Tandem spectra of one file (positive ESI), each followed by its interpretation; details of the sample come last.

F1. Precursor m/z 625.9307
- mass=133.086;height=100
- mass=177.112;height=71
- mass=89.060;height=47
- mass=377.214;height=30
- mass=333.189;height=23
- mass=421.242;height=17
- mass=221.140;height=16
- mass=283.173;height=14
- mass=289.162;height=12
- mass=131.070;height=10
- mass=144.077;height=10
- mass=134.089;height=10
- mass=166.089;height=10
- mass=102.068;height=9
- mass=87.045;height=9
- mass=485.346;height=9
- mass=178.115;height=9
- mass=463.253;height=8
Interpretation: Small ions: 89.060 C4H9O2+, 87.045 C4H7O2+. Possible markers: 89.060 (polyethylene glycol unit). Observed at 7.6 min.

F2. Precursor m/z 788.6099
- mass=133.086;height=100
- mass=177.112;height=66
- mass=89.059;height=53 [C4H9O2+]
- mass=788.606;height=33 [C40H86NO13+ precursor]
- mass=771.582;height=21 [C40H83O13+ loss of NH3]
- mass=221.139;height=17 [C10H21O5+]
- mass=772.579;height=16 [C39H82NO13+ loss of CH4]
- mass=357.337;height=16 [C22H45O3+]
- mass=117.090;height=15 [C6H13O2+]
- mass=134.090;height=13
- mass=269.282;height=12 [C18H37O+]
- mass=87.042;height=12
- mass=225.257;height=12 [C16H33+]
- mass=313.310;height=11 [C20H41O2+]
- mass=283.178;height=11 [C15H25NO4+•]
- mass=175.095;height=11
- mass=90.063;height=11
- mass=449.324;height=10
Interpretation: [M+NH4]+ of C40H82O13; a weak lead is CCCCCCCCCCCCCCCCOCCOCCOCCOCCOCCOCCOCCOCCOCCOCCOCCOCCO or something close to it. Class: Organooxygen compounds. (p = 0.51). Observed at 7.8 min.
Ranked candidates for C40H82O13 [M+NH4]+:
  35% CCCCCCCCCCCCCCCCOCCOCCOCCOCCOCCOCCOCCOCCOCCOCCOCCOCCO
  4% CCCCCCCCCCCCC(CC)COCCOCCOCCOCCOCCOCCOCCOCCOCCOCCOCCOCCO
  61% not listed

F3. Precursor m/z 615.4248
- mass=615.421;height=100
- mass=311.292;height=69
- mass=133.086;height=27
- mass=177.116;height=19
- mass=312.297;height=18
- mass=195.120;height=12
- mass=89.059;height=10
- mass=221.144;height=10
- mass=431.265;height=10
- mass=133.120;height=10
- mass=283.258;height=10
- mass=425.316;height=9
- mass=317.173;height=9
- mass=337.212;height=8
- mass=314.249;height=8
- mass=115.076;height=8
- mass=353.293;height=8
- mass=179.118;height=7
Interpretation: Small ions: 115.076 C6H11O2+. Observed at 7.1 min.

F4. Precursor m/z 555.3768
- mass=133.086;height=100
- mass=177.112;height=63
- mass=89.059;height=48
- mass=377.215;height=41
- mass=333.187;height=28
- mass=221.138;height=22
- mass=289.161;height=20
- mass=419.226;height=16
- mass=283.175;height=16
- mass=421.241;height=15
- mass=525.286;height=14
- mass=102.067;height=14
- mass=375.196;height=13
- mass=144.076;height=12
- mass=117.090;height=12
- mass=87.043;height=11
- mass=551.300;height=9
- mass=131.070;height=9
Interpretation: Small ions: 144.076 C5H10N3O2+, 89.059 C4H9O2+, 87.043 C4H7O2+. Possible markers: 89.059 (polyethylene glycol unit). Observed at 7.4 min.

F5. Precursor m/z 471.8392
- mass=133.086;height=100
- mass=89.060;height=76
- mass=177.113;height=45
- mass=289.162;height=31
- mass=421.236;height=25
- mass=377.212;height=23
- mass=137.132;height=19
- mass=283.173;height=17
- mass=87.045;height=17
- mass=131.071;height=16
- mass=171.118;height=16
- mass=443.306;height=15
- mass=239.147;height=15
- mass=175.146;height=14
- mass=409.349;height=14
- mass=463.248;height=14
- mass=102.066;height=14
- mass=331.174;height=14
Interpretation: Small ions: 137.132 C10H17+, 131.071 C6H11O3+, 102.066 C3H8N3O+, 89.060 C4H9O2+, 87.045 C4H7O2+. Possible markers: 89.060 (polyethylene glycol unit). Observed at 7.7 min.

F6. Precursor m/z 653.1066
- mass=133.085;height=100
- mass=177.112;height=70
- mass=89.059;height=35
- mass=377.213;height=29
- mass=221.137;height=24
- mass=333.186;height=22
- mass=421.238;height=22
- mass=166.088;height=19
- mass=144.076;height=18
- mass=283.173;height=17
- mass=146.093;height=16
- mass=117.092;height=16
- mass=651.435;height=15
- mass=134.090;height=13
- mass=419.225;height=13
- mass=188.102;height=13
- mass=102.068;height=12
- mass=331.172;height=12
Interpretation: Small ions: 144.076 C5H10N3O2+, 117.092 C6H13O2+, 89.059 C4H9O2+. Possible markers: 89.059 (polyethylene glycol unit). Observed at 7.8 min.

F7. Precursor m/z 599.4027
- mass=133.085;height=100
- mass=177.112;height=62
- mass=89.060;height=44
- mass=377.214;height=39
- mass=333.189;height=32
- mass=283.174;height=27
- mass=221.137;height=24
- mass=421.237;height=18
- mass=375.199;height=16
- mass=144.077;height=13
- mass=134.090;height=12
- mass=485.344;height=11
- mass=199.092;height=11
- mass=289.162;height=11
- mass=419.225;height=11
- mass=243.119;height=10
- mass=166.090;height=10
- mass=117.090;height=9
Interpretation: Small ions: 89.060 C4H9O2+. Possible markers: 89.060 (polyethylene glycol unit). Observed at 7.4 min.

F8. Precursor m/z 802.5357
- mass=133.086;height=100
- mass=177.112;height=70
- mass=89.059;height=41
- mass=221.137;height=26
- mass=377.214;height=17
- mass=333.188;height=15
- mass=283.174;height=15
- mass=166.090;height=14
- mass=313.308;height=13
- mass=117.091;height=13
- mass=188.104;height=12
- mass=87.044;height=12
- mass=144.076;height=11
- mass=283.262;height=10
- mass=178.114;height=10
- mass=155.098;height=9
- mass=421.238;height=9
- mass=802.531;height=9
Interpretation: Small ions: 144.076 C5H10N3O2+, 89.059 C4H9O2+, 87.044 C4H7O2+. Possible markers: 89.059 (polyethylene glycol unit). Observed at 7.4 min.

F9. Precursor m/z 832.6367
- mass=133.086;height=100
- mass=177.112;height=62
- mass=89.059;height=46 [C4H9O2+]
- mass=832.634;height=36 [C42H90NO14+ precursor]
- mass=221.138;height=20 [C10H21O5+]
- mass=815.606;height=19 [C42H87O14+ loss of NH3]
- mass=313.310;height=18 [C20H41O2+]
- mass=117.090;height=14 [C6H13O2+]
- mass=357.337;height=14 [C22H45O3+]
- mass=269.283;height=11 [C18H37O+]
- mass=155.179;height=9 [C11H23+]
- mass=816.612;height=9
- mass=141.162;height=9
- mass=591.361;height=8 [C26H55O14+]
- mass=161.118;height=8 [C8H17O3+]
- mass=309.192;height=8 [C14H29O7+]
- mass=226.261;height=7
- mass=127.146;height=6
Interpretation: Likely formula C42H86O14 ([M+NH4]+, ion C42H90NO14+). (p = 0.80). Observed at 7.7 min.
Ranked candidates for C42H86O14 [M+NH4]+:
  26% CCCCCCCCCCCCCCCCOCCOCCOCCOCCOCCOCCOCCOCCOCCOCCOCCOCCOCCO
  74% not listed

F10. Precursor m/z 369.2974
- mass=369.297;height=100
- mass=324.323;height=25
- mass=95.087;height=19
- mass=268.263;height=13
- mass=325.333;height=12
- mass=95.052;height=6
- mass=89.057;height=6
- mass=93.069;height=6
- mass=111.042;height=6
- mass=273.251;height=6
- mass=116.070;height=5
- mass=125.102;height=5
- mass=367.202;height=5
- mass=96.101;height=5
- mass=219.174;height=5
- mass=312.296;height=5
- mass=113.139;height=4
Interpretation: Small ions: 116.070 C5H10NO2+, 95.087 C7H11+. Observed at 7.3 min.

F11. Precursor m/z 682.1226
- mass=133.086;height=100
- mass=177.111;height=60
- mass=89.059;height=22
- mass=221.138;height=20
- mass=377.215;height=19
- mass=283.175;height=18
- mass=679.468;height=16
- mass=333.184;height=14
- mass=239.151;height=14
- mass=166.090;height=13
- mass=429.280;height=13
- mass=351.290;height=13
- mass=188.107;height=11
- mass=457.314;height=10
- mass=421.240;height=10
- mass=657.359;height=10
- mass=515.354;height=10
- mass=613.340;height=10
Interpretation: Small ions: 89.059 C4H9O2+. Possible markers: 89.059 (polyethylene glycol unit). Observed at 7.8 min.

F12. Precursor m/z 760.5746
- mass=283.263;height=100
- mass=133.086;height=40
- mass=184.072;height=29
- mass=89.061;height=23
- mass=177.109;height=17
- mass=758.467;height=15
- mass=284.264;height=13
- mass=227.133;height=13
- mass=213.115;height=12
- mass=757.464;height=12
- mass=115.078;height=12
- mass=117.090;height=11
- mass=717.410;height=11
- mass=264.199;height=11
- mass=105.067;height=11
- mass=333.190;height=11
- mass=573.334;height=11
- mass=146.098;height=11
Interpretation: Ion formula probably C38H82NO13+. This scan alone may not settle the call. Observed at 7.1 min.

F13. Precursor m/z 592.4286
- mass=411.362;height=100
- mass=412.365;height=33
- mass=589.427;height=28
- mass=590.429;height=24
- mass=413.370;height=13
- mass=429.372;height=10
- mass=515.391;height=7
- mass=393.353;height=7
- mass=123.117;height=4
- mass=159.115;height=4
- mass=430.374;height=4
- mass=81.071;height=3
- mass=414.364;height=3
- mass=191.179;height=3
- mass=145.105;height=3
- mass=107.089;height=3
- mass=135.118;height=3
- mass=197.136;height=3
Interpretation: Ion formula probably C35H59O7+. What was isolated is the M+1 isotope of that ion. (p = 0.88). Observed at 7.2 min.

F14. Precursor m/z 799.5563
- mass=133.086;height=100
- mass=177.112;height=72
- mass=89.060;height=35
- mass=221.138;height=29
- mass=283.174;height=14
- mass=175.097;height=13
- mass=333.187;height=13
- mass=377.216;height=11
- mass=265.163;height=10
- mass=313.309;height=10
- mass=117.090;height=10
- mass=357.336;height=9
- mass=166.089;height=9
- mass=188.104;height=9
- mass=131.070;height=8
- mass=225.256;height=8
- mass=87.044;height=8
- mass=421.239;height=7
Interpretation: Small ions: 89.060 C4H9O2+, 87.044 C4H7O2+. Possible markers: 89.060 (polyethylene glycol unit). Observed at 7.4 min.

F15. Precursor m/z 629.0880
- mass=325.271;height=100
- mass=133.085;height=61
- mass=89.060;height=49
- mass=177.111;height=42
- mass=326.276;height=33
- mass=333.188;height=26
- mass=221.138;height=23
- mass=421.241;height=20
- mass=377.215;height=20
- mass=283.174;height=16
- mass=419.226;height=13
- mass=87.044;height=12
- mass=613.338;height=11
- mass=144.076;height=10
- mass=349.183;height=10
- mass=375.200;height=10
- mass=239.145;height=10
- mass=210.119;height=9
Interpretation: Small ions: 144.076 C5H10N3O2+, 89.060 C4H9O2+, 87.044 C4H7O2+. Possible markers: 89.060 (polyethylene glycol unit). Observed at 7.3 min.

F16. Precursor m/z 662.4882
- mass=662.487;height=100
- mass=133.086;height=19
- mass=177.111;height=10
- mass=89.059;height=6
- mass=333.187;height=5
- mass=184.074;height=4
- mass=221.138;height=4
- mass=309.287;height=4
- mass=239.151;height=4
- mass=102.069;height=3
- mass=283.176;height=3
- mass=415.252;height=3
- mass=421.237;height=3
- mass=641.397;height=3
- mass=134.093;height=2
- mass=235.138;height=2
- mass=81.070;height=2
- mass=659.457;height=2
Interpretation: Small ions: 89.059 C4H9O2+, 81.070 C6H9+. Possible markers: 89.059 (polyethylene glycol unit). Observed at 7.8 min.

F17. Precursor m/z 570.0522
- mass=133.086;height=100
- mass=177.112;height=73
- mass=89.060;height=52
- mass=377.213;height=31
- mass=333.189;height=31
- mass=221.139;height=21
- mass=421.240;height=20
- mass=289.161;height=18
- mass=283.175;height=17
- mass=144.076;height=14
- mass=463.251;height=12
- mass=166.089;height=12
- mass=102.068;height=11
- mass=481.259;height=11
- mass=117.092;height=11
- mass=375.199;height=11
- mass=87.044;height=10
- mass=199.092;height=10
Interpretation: Small ions: 117.092 C6H13O2+, 89.060 C4H9O2+, 87.044 C4H7O2+. Possible markers: 89.060 (polyethylene glycol unit). Observed at 7.4 min.

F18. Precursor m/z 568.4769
- mass=133.085;height=100
- mass=89.059;height=67
- mass=177.112;height=55
- mass=327.200;height=31 [C14H31O8+]
- mass=551.447;height=29
- mass=283.173;height=15
- mass=239.148;height=15 [C10H23O6+]
- mass=357.335;height=14
- mass=221.139;height=14
- mass=552.453;height=13
- mass=85.101;height=12 [C6H13+]
- mass=225.254;height=10
- mass=97.100;height=10 [C7H13+]
- mass=155.175;height=8
- mass=313.307;height=8
- mass=87.042;height=8
- mass=195.123;height=8 [C8H19O5+]
- mass=90.063;height=8
Interpretation: [M+NH4]+ of C30H62O8; a weak lead is CCCCCCCCCCCCCCCCOCCOCCOCCOCCOCCOCCOCCO or something close to it. Class: Organooxygen compounds. (p = 0.65). Observed at 7.8 min.
Ranked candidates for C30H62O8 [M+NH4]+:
  65% CCCCCCCCCCCCCCCCOCCOCCOCCOCCOCCOCCOCCO
  35% not listed

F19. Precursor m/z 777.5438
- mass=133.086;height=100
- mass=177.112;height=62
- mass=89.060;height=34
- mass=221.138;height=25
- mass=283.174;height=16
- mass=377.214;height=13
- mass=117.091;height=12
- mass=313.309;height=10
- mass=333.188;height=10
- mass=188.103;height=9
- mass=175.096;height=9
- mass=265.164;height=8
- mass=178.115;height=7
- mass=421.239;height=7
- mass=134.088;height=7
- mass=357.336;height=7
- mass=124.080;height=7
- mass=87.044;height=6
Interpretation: Small ions: 89.060 C4H9O2+, 87.044 C4H7O2+. Possible markers: 89.060 (polyethylene glycol unit). Observed at 7.4 min.

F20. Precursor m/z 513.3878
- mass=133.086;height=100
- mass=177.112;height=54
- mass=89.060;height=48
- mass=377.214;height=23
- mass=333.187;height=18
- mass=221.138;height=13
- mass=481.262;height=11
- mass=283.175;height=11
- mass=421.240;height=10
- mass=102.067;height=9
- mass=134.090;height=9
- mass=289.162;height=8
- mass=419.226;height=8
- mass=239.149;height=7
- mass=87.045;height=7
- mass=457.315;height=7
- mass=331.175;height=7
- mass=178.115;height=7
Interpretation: Small ions: 89.060 C4H9O2+, 87.045 C4H7O2+. Possible markers: 89.060 (polyethylene glycol unit). Observed at 7.6 min.

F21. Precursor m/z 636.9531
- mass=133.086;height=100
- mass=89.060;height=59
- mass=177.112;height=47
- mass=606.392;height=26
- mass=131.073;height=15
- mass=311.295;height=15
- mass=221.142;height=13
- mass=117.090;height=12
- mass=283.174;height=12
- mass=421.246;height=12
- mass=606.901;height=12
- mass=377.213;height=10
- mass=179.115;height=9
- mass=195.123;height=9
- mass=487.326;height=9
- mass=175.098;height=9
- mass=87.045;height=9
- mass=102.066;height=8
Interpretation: Small ions: 89.060 C4H9O2+. Possible markers: 89.060 (polyethylene glycol unit). Observed at 7.5 min.

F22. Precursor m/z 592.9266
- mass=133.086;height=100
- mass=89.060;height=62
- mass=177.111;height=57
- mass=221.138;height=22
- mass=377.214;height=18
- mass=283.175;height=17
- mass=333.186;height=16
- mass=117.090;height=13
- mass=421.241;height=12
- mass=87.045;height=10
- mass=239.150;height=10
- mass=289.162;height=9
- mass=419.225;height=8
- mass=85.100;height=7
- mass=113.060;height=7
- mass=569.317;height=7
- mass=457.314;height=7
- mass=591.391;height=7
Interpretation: Small ions: 89.060 C4H9O2+, 87.045 C4H7O2+. Possible markers: 89.060 (polyethylene glycol unit). Observed at 7.6 min.

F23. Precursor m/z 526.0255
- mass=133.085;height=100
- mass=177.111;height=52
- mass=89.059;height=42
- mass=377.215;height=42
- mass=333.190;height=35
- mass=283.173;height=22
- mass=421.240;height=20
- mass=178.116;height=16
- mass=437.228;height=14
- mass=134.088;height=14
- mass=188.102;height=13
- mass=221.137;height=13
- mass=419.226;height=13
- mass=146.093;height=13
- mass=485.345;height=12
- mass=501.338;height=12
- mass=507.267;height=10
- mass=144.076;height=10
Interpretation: Small ions: 144.076 C5H10N3O2+, 89.059 C4H9O2+. Possible markers: 89.059 (polyethylene glycol unit). Observed at 7.4 min.

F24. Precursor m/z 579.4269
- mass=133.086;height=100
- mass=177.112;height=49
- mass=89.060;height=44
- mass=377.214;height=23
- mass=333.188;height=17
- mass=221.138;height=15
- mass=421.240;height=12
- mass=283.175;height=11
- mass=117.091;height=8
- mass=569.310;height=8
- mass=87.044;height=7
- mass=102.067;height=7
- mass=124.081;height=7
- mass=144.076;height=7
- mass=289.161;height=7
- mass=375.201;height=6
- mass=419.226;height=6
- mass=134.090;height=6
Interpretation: Small ions: 144.076 C5H10N3O2+, 89.060 C4H9O2+, 87.044 C4H7O2+. Possible markers: 89.060 (polyethylene glycol unit). Observed at 7.6 min.

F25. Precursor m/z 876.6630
- mass=133.086;height=100
- mass=876.662;height=74 [C44H94NO15+ precursor]
- mass=177.112;height=66
- mass=89.060;height=42 [C4H9O2+]
- mass=859.633;height=30 [C44H91O15+ loss of NH3]
- mass=313.310;height=28 [C20H41O2+]
- mass=221.138;height=22 [C10H21O5+]
- mass=117.090;height=16 [C6H13O2+]
- mass=357.335;height=15 [C22H45O3+]
- mass=225.257;height=14 [C16H33+]
- mass=269.282;height=13 [C18H37O+]
- mass=161.115;height=12
- mass=178.116;height=10
- mass=131.071;height=10 [C6H11O3+]
- mass=134.089;height=9
- mass=860.641;height=9
- mass=87.044;height=9 [C4H7O2+]
- mass=97.101;height=8 [C7H13+]
Interpretation: [M+NH4]+ of C44H90O15; a weak lead is CCCCCCCCCCCCCCCCOCCOCCOCCOCCOCCOCCOCCOCCOCCOCCOCCOCCOCCOCCO or something close to it. (p = 0.51). Observed at 7.7 min.
Ranked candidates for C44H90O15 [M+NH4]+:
  33% CCCCCCCCCCCCCCCCOCCOCCOCCOCCOCCOCCOCCOCCOCCOCCOCCOCCOCCOCCO
  67% not listed

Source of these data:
Source: Homo sapiens
Mass spectrometer: maXis
Preparation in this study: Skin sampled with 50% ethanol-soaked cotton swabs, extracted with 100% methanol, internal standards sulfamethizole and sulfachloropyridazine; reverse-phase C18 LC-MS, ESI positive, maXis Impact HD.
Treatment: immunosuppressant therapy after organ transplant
Extract: methanol 100%
Material: hand skin swab
Side: Left
Method: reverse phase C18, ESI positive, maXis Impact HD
Clinical group: transplant recipients, chronic illness
Time: clinic visit
Title: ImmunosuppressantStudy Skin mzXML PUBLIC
